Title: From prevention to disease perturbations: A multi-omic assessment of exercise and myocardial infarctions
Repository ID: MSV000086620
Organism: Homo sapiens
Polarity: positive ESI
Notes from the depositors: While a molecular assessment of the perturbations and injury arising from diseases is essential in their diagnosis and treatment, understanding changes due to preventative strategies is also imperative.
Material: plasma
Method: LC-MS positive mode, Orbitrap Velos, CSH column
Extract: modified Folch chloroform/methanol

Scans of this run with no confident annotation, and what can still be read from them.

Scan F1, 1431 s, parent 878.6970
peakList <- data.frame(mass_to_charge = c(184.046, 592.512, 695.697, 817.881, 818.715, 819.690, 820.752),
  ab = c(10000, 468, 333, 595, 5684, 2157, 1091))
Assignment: Ion formula probably C52H97NO7P+. A better scan would help confirm this.

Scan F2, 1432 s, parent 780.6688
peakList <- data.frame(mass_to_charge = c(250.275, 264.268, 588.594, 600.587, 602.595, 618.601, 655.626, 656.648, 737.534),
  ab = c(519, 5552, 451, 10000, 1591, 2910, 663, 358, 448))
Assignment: Ion formula C47H90NO7+; adduct and structure open. A better scan would help confirm this.

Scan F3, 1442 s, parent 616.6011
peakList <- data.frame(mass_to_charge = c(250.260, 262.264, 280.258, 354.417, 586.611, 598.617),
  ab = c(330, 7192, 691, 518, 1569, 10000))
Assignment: Ion formula C41H78NO2+; adduct and structure open. A better scan would help confirm this. Some main peaks are unassigned, so the spectrum may be mixed.

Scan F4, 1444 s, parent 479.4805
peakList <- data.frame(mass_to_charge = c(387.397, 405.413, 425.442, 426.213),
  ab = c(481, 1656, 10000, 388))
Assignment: Ion formula probably C32H63O2+. This ion alone may not settle the call. Some main peaks are unassigned, so the spectrum may be mixed.

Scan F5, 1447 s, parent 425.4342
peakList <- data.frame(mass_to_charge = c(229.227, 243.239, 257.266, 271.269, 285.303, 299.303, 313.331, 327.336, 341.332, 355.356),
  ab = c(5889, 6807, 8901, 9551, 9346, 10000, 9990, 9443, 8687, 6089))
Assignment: Ion formula probably C28H57O2+. Some main peaks are unassigned, so the spectrum may be mixed.

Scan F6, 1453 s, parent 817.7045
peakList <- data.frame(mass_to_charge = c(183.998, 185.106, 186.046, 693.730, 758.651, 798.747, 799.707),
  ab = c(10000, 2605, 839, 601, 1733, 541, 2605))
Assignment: Ion formula probably C55H93O4+. Some main peaks are unassigned, so the spectrum may be mixed.

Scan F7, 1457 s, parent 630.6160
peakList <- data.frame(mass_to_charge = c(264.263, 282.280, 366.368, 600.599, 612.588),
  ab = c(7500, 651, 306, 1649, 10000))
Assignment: Ion formula probably C42H80NO2+.

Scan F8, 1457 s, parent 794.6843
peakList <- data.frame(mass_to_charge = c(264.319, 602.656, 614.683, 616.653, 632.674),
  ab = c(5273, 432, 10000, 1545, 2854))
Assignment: Ion formula C48H92NO7+; adduct and structure open. A better scan would help confirm this.
